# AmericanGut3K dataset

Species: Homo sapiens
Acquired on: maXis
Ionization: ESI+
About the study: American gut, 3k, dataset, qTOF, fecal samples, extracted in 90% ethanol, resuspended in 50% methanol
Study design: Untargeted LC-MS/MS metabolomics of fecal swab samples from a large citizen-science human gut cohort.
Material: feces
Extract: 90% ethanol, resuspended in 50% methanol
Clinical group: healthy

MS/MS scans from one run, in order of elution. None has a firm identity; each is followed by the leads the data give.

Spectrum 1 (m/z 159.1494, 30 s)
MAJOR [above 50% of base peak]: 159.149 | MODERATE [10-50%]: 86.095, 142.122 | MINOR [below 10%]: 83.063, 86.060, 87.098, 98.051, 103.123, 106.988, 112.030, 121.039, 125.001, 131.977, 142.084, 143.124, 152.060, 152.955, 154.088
The ion is C8H19N2O+. This scan alone may not settle the call.

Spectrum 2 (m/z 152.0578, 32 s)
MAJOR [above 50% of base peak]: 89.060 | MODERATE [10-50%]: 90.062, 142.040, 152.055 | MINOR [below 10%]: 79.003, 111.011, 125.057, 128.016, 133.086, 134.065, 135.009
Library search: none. Formula: undetermined.

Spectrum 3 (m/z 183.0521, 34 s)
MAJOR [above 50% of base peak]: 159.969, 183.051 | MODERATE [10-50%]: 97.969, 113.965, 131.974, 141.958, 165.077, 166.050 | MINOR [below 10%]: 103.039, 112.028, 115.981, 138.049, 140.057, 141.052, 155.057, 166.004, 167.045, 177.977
Best ion formula, uncertain: C6H7N4O3+. This scan alone may not settle the call.

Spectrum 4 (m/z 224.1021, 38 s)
MAJOR [above 50% of base peak]: 162.054 [C9H8NO2+ loss of CH6N2O], 206.091 [C10H12N3O2+ loss of H2O] | MODERATE [10-50%]: 163.057, 165.048, 178.051, 206.044, 224.101 [C10H14N3O3+ precursor] | MINOR [below 10%]: 103.035, 112.049, 113.061, 114.949, 135.063, 149.015, 150.067 [C7H8N3O+ loss of C3H6O2], 177.073, 194.129, 207.072, 207.095
C10H14N3O3+; most likely C10H13N3O3 as [M+H]+. No structure assigned. This scan alone may not settle the call.

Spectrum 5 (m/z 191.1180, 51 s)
MAJOR [above 50% of base peak]: 160.075 [C10H10NO+ loss of CH5N] | MODERATE [10-50%]: 102.944, 141.043, 148.075 [C9H10NO+ loss of C2H5N], 167.976, 191.118 [C11H15N2O+ precursor] | MINOR [below 10%]: 115.956, 123.973, 130.940, 146.993, 151.973, 160.100, 160.195, 162.001, 164.985, 174.954
C11H15N2O+; most likely C11H14N2O as [M+H]+. No structure assigned.
Chance of each structure for C11H14N2O [M+H]+: alline, CN1CCC2(O)c3ccccc3NC12 (0.31); N-Methylserotonin, CNCCc1c[nH]c2ccc(O)cc12 (0.06); Norpsilocin, CNCCc1c[nH]c2cccc(O)c12 (0.05); other (0.58)

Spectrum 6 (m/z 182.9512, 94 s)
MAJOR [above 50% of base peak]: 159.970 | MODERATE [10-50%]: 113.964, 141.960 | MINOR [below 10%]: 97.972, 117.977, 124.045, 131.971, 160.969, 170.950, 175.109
Likely inorganic or metal-containing ion.

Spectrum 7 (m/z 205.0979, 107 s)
MAJOR [above 50% of base peak]: 146.059, 188.070 [C11H10NO2+ loss of NH3] | MODERATE [10-50%]: 118.066, 189.077, 205.095 [C11H13N2O2+ precursor] | MINOR [below 10%]: 132.086, 135.118, 143.069, 144.081 [C10H10N+ loss of CH3NO2], 159.098, 160.076, 167.979
Tentatively Tryptophan, NC(Cc1c[nH]c2ccccc12)C(=O)O (C11H12N2O2, [M+H]+). This scan alone may not settle the call.
Chance of each structure for C11H12N2O2 [M+H]+: Tryptophan, NC(Cc1c[nH]c2ccccc12)C(=O)O (0.69); other (0.31)

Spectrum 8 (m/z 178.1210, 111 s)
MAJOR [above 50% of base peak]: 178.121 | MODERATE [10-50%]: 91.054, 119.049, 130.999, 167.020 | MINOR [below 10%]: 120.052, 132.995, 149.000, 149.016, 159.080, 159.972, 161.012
Best ion formula, uncertain: C9H17NNaO+. This scan alone may not settle the call.

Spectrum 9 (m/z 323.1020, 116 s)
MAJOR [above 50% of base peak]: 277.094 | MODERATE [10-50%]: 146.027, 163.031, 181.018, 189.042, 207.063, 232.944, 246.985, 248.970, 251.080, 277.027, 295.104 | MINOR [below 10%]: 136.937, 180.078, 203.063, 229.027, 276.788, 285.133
Best ion formula, uncertain: C18H15N2O4+. This scan alone may not settle the call.

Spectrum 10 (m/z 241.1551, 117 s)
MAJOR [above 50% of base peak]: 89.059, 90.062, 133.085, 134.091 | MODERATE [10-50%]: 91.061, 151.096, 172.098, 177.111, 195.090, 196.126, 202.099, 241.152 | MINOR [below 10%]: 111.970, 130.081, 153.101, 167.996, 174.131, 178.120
Best ion formula, uncertain: C12H21N2O3+. This scan alone may not settle the call.

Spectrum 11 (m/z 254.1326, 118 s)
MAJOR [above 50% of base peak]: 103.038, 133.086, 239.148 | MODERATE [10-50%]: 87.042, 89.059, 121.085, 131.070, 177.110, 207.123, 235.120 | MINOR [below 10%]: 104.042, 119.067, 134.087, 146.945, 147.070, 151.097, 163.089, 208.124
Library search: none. Formula: undetermined. Small ions: 89.059 C4H9O2+. Often a marker: 89.059 (polyethylene glycol unit); isomers are possible.

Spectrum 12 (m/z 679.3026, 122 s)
MAJOR [above 50% of base peak]: 143.070 [C7H11O3+], 203.091 [C9H15O5+] | MODERATE [10-50%]: 97.028 [C5H5O2+], 113.060 [C6H9O2+], 144.075, 145.053, 185.083, 207.038, 221.098, 279.143 [C12H23O7+], 622.027 | MINOR [below 10%]: 85.032, 186.084, 204.093, 204.973, 366.111, 383.156, 558.614
C27H51O19+; most likely C27H50O19 as [M+H]+. No structure assigned.

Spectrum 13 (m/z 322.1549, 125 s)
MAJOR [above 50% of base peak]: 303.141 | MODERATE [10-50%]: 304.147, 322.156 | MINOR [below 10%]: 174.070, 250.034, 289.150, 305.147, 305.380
Best ion formula, uncertain: C19H20N3O2+. This scan alone may not settle the call.

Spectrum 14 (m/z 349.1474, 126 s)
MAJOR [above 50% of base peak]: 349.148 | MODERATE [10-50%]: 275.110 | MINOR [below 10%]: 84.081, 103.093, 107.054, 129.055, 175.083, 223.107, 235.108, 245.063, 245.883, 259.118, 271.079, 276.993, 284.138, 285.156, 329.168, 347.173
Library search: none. Formula: undetermined. Small ions: 129.055 C6H9O3+, 84.081 C5H10N+. Often a marker: 84.081 (lysine or pipecolate immonium); isomers are possible.

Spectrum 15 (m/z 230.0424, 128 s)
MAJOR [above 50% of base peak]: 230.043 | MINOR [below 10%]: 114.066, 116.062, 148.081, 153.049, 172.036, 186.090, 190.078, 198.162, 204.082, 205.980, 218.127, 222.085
The ion is C10H9NNaO4+. This ion alone may not settle the call.

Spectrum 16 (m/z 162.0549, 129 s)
MAJOR [above 50% of base peak]: 162.055 [C9H8NO2+ precursor] | MODERATE [10-50%]: 116.048, 144.045 [C9H6NO+ loss of H2O] | MINOR [below 10%]: 84.016, 106.064, 109.966, 117.057, 126.043, 133.053, 134.059 [C8H8NO+ loss of CO]
C9H8NO2+; most likely C9H7NO2 as [M+H]+. No structure assigned. This scan alone may not settle the call.

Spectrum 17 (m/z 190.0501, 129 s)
MAJOR [above 50% of base peak]: 162.055 [C9H8NO2+ loss of CO] | MODERATE [10-50%]: 144.045 [C9H6NO+ loss of CH2O2] | MINOR [below 10%]: 116.048, 119.082, 130.995, 134.057, 136.072, 137.036, 137.077, 148.041, 149.010, 149.044, 151.023, 163.063, 165.064, 179.032
C10H8NO3+; most likely C10H7NO3 as [M+H]+. No structure assigned. This scan alone may not settle the call.
Chance of each structure for C10H7NO3 [M+H]+: Kynurenic acid, O=C(O)c1cc(=O)c2ccccc2[nH]1 (0.12); other (0.88)

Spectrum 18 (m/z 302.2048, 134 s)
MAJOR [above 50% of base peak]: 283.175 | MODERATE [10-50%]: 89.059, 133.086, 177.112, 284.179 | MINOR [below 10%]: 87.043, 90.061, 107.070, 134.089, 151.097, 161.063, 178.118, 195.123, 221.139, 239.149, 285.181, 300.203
Reads as magnesium adduct ion (MgC16H31O2Na+).

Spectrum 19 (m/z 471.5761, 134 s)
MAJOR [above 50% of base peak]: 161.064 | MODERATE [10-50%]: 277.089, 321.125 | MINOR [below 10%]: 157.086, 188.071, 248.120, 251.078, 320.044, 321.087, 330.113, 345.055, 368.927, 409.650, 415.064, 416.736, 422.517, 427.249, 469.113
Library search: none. Formula: undetermined. Small ions: 157.086 C8H13O3+.

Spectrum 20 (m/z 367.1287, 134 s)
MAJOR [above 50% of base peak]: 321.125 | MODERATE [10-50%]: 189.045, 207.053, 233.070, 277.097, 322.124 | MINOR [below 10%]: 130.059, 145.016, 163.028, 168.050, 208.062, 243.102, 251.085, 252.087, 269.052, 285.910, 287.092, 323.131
Best ion formula, uncertain: C20H19N2O5+. This scan alone may not settle the call.

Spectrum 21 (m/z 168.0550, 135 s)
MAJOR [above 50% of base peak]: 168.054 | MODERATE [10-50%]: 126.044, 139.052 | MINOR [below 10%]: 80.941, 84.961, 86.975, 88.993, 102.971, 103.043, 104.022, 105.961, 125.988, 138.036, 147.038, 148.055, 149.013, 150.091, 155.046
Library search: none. Formula: undetermined. Neutral losses: C2H2O to 126.044.

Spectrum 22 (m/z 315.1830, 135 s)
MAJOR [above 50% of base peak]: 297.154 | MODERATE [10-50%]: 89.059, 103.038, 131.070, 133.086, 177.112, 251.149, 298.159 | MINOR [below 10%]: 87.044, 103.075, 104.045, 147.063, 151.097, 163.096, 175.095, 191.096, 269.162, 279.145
Reads as magnesium adduct ion (MgC15H31O3S+).

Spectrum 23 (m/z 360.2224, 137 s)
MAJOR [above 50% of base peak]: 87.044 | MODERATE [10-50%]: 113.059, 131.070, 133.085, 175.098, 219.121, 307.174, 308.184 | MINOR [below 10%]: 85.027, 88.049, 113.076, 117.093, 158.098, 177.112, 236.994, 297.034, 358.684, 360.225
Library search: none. Formula: undetermined. Small ions: 131.070 C6H11O3+, 87.044 C4H7O2+.

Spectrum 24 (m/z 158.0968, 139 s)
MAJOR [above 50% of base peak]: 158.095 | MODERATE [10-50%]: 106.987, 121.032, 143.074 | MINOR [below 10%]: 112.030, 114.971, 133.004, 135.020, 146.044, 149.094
The ion is C11H12N+. This scan alone may not settle the call.

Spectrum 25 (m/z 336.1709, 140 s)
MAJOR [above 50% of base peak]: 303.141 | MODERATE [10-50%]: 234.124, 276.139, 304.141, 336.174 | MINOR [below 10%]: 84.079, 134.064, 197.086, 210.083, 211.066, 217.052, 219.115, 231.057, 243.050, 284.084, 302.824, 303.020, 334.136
Best ion formula, uncertain: C20H22N3O2+.
